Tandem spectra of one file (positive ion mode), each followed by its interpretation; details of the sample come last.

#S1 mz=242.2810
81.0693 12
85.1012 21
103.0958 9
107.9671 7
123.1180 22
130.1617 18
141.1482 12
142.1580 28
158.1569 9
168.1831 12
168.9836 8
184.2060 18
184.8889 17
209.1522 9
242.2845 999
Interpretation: No formula scored well. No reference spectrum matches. RT 572 s.

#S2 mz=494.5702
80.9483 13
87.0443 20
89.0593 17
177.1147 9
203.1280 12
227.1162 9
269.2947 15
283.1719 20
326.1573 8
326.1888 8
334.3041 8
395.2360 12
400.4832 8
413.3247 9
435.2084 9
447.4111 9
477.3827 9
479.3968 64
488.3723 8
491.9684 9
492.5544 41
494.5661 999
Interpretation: Low-mass fragments fit 89.0593 C4H9O2+, 87.0443 C4H7O2+. Often a marker: 89.0593 (polyethylene glycol unit); isomers are possible. No formula scored well. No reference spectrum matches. RT 572 s.

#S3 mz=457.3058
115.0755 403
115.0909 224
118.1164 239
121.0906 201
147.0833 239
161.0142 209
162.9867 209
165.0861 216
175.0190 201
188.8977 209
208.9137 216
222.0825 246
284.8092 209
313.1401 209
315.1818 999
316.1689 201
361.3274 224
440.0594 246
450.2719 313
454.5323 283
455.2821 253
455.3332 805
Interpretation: Tentative composition C27H41N2O4+. RT 572 s.

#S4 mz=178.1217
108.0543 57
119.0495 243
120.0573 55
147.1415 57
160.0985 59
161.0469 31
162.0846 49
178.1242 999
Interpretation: Tentative formulas, best first: C11H16NO+ (39% of fragment height). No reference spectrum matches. RT 573 s.

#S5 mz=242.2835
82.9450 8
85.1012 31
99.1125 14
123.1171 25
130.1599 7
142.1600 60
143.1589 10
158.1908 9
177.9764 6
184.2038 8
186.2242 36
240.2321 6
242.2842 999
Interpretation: Tentative composition C16H36N+. This scan alone may not settle the call. RT 575 s.

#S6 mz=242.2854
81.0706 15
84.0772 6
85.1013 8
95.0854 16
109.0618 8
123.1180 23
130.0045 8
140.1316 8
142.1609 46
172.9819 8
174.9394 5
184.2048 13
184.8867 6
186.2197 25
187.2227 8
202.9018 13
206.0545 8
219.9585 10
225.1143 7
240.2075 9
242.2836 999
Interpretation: Tentative composition C16H36N+. RT 577 s.

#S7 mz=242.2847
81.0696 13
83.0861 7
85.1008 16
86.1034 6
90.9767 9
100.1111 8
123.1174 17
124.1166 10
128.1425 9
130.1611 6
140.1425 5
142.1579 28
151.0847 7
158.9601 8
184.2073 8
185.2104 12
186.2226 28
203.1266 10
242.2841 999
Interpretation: Ion formula C16H36N+; adduct and structure open. RT 578 s.

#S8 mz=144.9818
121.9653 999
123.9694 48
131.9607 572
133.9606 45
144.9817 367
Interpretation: Reads as inorganic or metal-containing ion. Estimated probability 0.80. RT 579 s.

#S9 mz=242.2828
85.1013 21 C6H13+
99.1153 9
106.9510 7
107.9664 5
123.1176 7
140.1441 8
142.1596 28 C9H20N+
184.2109 8
186.2222 19 C12H28N+
199.9483 6
240.7689 5
242.2844 999 C16H36N+ (precursor)
Interpretation: Tentative composition C16H36N+. Class: Organonitrogen compounds. Estimated probability 0.88. RT 581 s.

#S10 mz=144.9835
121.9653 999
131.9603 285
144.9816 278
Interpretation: Reads as inorganic or metal-containing ion. Estimated probability 0.80. RT 581 s.

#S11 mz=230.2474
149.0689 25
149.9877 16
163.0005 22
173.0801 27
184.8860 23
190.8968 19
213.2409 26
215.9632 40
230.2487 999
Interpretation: Tentative composition C14H32NO+. RT 583 s.

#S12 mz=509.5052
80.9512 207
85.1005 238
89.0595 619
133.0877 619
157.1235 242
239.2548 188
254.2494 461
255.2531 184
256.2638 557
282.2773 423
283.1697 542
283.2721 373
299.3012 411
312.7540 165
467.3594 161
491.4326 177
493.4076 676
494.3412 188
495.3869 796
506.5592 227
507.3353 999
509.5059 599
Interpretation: Tentative composition C32H65N2O2+. This scan alone may not settle the call. Much of the strong signal is not assigned to this ion. RT 584 s.

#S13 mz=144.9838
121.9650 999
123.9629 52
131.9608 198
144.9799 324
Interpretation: Tentative composition C5H2N2NaS+. This scan alone may not settle the call. Much of the strong signal is not assigned to this ion. RT 584 s.

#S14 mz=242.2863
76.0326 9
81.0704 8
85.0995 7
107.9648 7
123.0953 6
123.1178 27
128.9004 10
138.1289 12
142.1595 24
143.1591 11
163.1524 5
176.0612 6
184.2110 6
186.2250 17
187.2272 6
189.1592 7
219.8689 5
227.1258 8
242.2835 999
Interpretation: Low-mass fragments fit 142.1595 C9H20N+. No formula scored well. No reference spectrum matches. RT 585 s.

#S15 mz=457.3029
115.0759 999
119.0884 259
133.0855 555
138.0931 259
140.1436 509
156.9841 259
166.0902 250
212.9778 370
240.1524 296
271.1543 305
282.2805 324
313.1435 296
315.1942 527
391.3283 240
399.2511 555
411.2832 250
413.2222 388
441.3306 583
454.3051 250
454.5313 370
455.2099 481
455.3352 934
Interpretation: Low-mass fragments fit 140.1436 C9H18N+, 115.0759 C6H11O2+. No formula scored well. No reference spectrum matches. RT 586 s.

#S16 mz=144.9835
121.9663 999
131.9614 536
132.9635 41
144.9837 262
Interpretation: Reads as inorganic or metal-containing ion. Estimated probability 0.80. RT 588 s.

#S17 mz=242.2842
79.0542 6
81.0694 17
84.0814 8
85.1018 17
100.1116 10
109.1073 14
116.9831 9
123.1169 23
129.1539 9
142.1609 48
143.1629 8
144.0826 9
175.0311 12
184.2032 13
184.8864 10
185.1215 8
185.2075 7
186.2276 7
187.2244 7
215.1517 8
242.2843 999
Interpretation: Ion formula C16H36N+; adduct and structure open. RT 588 s.

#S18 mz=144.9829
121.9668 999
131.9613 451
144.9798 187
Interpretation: Reads as inorganic or metal-containing ion. Estimated probability 0.80. RT 589 s.

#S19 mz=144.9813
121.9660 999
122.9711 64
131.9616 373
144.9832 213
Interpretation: Reads as inorganic or metal-containing ion. Estimated probability 0.80. RT 590 s.

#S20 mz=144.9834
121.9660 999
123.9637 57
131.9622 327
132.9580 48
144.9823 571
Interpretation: Reads as inorganic or metal-containing ion. Estimated probability 0.80. RT 590 s.

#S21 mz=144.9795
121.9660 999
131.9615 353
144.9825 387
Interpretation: Reads as inorganic or metal-containing ion. Estimated probability 0.80. RT 591 s.

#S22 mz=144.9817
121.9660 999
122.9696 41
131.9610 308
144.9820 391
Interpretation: Reads as inorganic or metal-containing ion. Estimated probability 0.80. RT 594 s.

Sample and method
Mass spectrometer: maXis
Study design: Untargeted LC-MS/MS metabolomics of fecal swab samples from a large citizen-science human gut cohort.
Sample metadata: run type: blank
Data set: AmericanGut3K dataset
Keywords: Fecal
